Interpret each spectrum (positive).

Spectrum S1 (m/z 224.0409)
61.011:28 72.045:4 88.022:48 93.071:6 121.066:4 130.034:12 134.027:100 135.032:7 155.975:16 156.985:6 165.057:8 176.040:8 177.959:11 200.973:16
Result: C7H14NO3S2+; most likely C7H13NO3S2 as [M+H]+. No structure assigned. Likely class: Carboxylic acids and derivatives. Confidence 0.86. Observed at 1.7 min.
Annotated peaks: 61.011: C2H5S+; 72.045: C3H6NO+; 88.022: C3H6NS+; 93.071: C7H9+; 134.027: C4H8NO2S+ (loss of C3H6OS); 165.057: C6H13O3S+ (loss of CHNS)
Possible structures for C7H13NO3S2 [M+H]+ (probability): 2-acetamido-3-(methylsulfanylmethylsulfanyl)propanoic acid, CSCSCC(NC(C)=O)C(=O)O 45%; something else 55%

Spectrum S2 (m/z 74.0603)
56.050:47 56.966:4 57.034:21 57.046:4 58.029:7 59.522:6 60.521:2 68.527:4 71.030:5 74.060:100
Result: C3H8NO+; most likely C3H7NO as [M+H]+. No structure assigned. Confidence 0.94. Observed at 1.7 min.
Annotated peaks: 56.050: C3H6N+ (loss of H2O); 57.034: C3H5O+ (loss of NH3); 58.029: C2H4NO+ (loss of CH4); 74.060: C3H8NO+ (precursor)
Possible structures for C3H7NO [M+H]+ (probability): Aminoacetone, CC(=O)CN 42%; Acetone oxime, CC(C)=NO 6%; N-Methylacetamide, CNC(C)=O 3%; 3-Aminopropanal, NCCC=O 3%; something else 46%

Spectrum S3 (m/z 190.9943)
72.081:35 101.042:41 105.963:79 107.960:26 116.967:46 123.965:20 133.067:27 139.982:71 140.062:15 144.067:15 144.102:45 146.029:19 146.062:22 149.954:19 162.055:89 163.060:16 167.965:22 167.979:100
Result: Reads as inorganic or metal-containing ion. This scan alone may not settle the call. Confidence 0.77. Observed at 1.5 min.

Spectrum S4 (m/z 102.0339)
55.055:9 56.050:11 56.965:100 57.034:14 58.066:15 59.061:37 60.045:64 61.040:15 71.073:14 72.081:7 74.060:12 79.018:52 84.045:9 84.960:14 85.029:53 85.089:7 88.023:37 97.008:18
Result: No formula scored well. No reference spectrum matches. Observed at 1.4 min.

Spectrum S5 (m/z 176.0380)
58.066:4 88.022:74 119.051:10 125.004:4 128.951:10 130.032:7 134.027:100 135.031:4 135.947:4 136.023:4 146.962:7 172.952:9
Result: [M+H]+ of C6H9NO3S, probably CC(=O)N1CSCC1C(=O)O. Confidence 0.72. Observed at 1.7 min.
Annotated peaks: 58.066: C3H8N+; 88.022: C3H6NS+ (loss of C3H4O3); 130.032: C5H8NOS+ (loss of CH2O2); 134.027: C4H8NO2S+ (loss of C2H2O)
Possible structures for C6H9NO3S [M+H]+ (probability): CC(=O)N1CSCC1C(=O)O 72%; something else 28%

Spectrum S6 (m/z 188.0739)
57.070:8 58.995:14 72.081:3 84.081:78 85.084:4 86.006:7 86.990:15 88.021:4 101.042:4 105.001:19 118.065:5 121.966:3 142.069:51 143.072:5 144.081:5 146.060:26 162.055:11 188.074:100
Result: C8H14NO2S+; most likely C8H13NO2S as [M+H]+. No structure assigned. Likely class: Carboxylic acids and derivatives. Confidence 0.87. Observed at 1.5 min.
Annotated peaks: 57.070: C4H9+; 58.995: C2H3S+; 72.081: C4H10N+; 84.081: C5H10N+; 86.006: C3H4NS+; 86.990: C3H3OS+; 88.021: C3H6NS+; 101.042: C5H9S+ (loss of C3H5NO2); 105.001: C3H5O2S+ (loss of C5H9N); 118.065: C8H8N+ (loss of H6O2S); 142.069: C7H12NS+ (loss of CH2O2); 188.074: C8H14NO2S+ (precursor)
Possible structures for C8H13NO2S [M+H]+ (probability): CCCCC1=NC(C(=O)O)CS1 (in silico) 14%; CC(C)CC1=NC(C(=O)O)CS1 12%; 2-butan-2-yl-4,5-dihydro-1,3-thiazole-4-carboxylic acid, CCC(C)C1=NC(C(=O)O)CS1 9%; something else 65%

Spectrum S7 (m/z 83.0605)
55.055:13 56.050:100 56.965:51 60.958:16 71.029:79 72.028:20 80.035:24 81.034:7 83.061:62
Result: Ion formula probably C4H7N2+. Another ion of the same compound would help confirm this. Much of the strong signal is not assigned to this ion. Observed at 1.4 min.

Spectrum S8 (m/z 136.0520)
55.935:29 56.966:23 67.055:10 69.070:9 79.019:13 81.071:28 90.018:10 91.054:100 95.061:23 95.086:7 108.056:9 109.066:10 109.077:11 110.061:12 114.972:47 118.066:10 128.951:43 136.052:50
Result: Small ions: 91.054 C7H7+, 81.071 C6H9+, 79.019 C5H3O+, 69.070 C5H9+, 67.055 C5H7+. No formula scored well. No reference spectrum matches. Observed at 1.7 min.

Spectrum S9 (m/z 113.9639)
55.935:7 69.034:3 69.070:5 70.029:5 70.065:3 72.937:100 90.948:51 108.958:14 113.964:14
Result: Likely iron adduct ion: FeC2H4NO+. Confidence 0.97. Observed at 1.3 min.

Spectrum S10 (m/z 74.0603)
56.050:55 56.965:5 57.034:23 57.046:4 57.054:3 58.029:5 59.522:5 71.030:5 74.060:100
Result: C3H8NO+; most likely C3H7NO as [M+H]+. No structure assigned. Confidence 0.98. Observed at 1.5 min.
Annotated peaks: 56.050: C3H6N+ (loss of H2O); 57.034: C3H5O+ (loss of NH3); 58.029: C2H4NO+ (loss of CH4); 74.060: C3H8NO+ (precursor)
Possible structures for C3H7NO [M+H]+ (probability): Aminoacetone, CC(=O)CN 39%; Propanamide, CCC(N)=O 4%; 3-Aminopropanal, NCCC=O 3%; something else 54%

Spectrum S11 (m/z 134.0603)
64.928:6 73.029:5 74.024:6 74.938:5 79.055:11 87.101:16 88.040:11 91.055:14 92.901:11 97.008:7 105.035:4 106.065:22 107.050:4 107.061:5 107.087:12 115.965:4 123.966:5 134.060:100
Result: Ion formula C8H8NO+; adduct and structure open. Observed at 1.4 min.

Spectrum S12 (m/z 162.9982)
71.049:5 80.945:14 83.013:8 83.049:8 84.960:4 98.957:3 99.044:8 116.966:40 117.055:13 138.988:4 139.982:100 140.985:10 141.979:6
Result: Reads as inorganic or metal-containing ion. Confidence 0.80. Observed at 1.3 min.

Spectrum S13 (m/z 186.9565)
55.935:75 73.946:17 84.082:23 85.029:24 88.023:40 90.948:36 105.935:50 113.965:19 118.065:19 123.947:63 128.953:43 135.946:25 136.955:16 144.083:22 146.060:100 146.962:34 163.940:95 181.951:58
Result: Reads as inorganic or metal-containing ion. Confidence 0.80. Observed at 1.6 min.

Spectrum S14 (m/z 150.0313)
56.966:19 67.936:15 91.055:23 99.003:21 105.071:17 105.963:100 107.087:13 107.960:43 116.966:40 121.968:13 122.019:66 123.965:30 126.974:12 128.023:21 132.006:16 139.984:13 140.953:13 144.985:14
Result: No formula scored well. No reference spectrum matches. Observed at 1.5 min.

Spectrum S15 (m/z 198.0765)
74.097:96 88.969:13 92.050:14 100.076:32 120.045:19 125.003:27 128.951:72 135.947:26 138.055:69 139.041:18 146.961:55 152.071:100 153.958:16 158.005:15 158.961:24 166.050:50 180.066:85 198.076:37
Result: Ion formula probably C9H12NO4+. This scan alone may not settle the call. Observed at 1.6 min.

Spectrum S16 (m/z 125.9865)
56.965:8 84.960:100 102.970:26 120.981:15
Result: Likely calcium adduct ion: CaC3H4NO2+. Confidence 0.65. Observed at 1.6 min.

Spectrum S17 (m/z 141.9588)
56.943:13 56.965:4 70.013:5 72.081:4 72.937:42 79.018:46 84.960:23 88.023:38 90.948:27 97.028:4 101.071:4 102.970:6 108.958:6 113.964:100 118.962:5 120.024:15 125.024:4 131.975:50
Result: Reads as inorganic or metal-containing ion. Confidence 0.80. Observed at 1.5 min.

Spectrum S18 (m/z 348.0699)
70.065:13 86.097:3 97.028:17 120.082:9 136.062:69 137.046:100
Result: [M+H]+ of C10H14N5O7P, probably adenosine 5'-monophosphate, Nc1ncnc2c1ncn2C1OC(COP(=O)(O)O)C(O)C1O. Confidence 0.77. Observed at 1.5 min.
Annotated peaks: 70.065: C4H8N+; 97.028: C5H5O2+; 136.062: C5H6N5+ protonated adenine; 137.046: C5H5N4O+
Possible structures for C10H14N5O7P [M+H]+ (probability): adenosine 5'-monophosphate, Nc1ncnc2c1ncn2C1OC(COP(=O)(O)O)C(O)C1O 77%; 3'-AMP, Nc1ncnc2c1ncn2C1OC(CO)C(OP(=O)(O)O)C1O 3%; something else 20%

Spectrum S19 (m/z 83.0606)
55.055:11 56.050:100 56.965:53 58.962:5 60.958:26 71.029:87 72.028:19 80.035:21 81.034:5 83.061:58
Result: Precursor loses HCN to 56.050. Small ions: 56.050 C3H6N+, 55.055 C4H7+. No formula scored well. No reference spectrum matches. Observed at 1.7 min.

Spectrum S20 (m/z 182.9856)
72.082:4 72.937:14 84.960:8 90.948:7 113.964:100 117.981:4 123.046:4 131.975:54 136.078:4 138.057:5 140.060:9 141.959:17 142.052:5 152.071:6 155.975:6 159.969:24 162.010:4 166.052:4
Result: Reads as inorganic or metal-containing ion. Confidence 0.80. Observed at 1.5 min.

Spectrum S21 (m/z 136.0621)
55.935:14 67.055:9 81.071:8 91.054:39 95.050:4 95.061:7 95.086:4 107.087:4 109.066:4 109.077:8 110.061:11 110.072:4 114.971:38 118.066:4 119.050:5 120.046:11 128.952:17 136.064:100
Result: Ion formula probably C5H6N5+. This spectrum alone may not be enough to confirm it. Observed at 1.4 min.

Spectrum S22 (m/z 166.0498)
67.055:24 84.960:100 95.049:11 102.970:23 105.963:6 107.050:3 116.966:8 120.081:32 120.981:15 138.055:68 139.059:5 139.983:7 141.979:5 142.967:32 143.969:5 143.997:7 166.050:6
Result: Ion formula probably C8H8NO3+. This spectrum alone may not be enough to confirm it. Much of the strong signal is not assigned to this ion. Observed at 1.4 min.

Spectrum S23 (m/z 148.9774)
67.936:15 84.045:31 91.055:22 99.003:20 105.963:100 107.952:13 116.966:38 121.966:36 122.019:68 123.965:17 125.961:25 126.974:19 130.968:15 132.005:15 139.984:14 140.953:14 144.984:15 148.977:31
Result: Reads as inorganic or metal-containing ion. Confidence 0.80. Observed at 1.5 min.

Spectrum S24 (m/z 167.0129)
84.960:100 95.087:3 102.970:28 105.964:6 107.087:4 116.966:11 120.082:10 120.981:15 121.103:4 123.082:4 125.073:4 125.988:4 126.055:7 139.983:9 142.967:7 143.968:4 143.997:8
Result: Likely calcium adduct ion: CaC5H7N2O2+. Confidence 0.83. Observed at 1.7 min.

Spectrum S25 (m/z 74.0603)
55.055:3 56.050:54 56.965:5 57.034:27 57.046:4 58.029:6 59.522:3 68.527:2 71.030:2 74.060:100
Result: C3H8NO+; most likely C3H7NO as [M+H]+. No structure assigned. Confidence 0.99. Observed at 1.3 min.
Annotated peaks: 56.050: C3H6N+ (loss of H2O); 57.034: C3H5O+ (loss of NH3); 58.029: C2H4NO+ (loss of CH4); 74.060: C3H8NO+ (precursor)
Possible structures for C3H7NO [M+H]+ (probability): Aminoacetone, CC(=O)CN 39%; Propanamide, CCC(N)=O 4%; 3-Aminopropanal, NCCC=O 3%; something else 54%

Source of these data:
Species: Mus musculus
MS platform: Q-Exactive
Preparation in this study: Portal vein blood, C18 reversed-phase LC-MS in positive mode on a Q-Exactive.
Material: portal vein blood
Latitude and longitude as deposited: 32.84 N, 117.26 W
Time: 8 weeks
Medium: high-fat diet
Genotype: LDLR knockout
Method: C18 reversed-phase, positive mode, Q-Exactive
Treatment: air (control)
Study: Mouse Blood Metabolites
